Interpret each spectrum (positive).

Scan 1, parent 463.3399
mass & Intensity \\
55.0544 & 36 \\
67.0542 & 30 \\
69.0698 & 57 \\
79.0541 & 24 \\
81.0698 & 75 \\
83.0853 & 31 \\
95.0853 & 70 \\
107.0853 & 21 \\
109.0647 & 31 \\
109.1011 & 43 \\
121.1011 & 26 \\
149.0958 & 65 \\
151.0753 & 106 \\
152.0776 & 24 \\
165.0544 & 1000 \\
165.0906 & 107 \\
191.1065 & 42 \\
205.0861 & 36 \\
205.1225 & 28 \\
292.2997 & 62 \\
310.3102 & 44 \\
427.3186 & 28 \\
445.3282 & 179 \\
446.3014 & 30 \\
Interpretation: Ion C28H47O5+, likely [M+H]+ of C28H46O5; structure open. tR 480 s.
Peak formulas, by exact mass: 191.1065: C12H15O2+ | 165.0906: C10H13O2+ | 165.0544: C9H9O3+ | 151.0753: C9H11O2+ | 149.0958: C10H13O+ | 109.1011: C8H13+ | 95.0853: C7H11+ | 81.0698: C6H9+ | 69.0698: C5H9+

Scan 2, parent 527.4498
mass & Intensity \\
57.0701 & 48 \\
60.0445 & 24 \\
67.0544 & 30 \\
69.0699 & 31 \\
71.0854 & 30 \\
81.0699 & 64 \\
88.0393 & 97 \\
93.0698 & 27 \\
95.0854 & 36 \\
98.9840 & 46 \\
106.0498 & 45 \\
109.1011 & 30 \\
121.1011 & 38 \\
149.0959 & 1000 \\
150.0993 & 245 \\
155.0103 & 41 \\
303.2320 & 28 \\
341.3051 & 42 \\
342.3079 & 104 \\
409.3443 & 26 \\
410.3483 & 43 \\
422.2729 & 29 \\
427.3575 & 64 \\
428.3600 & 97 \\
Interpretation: Fragments with one fitting formula: 149.0959 C10H13O+, 88.0393 C3H6NO2+, 81.0699 C6H9+. tR 429 s.

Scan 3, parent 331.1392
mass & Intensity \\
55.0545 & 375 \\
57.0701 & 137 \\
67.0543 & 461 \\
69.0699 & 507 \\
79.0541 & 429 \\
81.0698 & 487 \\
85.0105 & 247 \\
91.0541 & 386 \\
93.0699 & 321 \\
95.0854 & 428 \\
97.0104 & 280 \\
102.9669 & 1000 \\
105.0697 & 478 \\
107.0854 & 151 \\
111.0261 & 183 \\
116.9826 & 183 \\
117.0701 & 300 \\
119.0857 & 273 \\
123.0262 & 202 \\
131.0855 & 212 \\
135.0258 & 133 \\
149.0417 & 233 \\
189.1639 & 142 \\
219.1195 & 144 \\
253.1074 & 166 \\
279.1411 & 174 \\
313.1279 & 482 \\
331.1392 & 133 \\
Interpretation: Neutral losses: H2O to 313.1279. Tentative formulas, best first: C16H27O3S2+ (score 0.64, explains 100%). Assuming C16H27O3S2+: fragment formulas: 313.1279 C16H25O2S2+, 279.1411 C16H23O2S+, 253.1074 C14H21S2+, 219.1195 C14H19S+, 189.1639 C14H21+, 149.0417 C9H9S+, 135.0258 C8H7S+, 131.0855 C10H11+, 123.0262 C7H7S+, 119.0857 C9H11+, 117.0701 C9H9+, 116.9826 C4H5S2+, 111.0261 C6H7S+, 107.0854 C8H11+, 105.0697 C8H9+, 102.9669 C3H3S2+, 97.0104 C5H5S+, 95.0854 C7H11+, 93.0699 C7H9+, 91.0541 C7H7+, 85.0105 C4H5S+, 81.0698 C6H9+, 79.0541 C6H7+, 69.0699 C5H9+, 67.0543 C5H7+, 57.0701 C4H9+, 55.0545 C4H7+. tR 437 s.

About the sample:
Species: Mus musculus
MS platform: Q Exactive
Study: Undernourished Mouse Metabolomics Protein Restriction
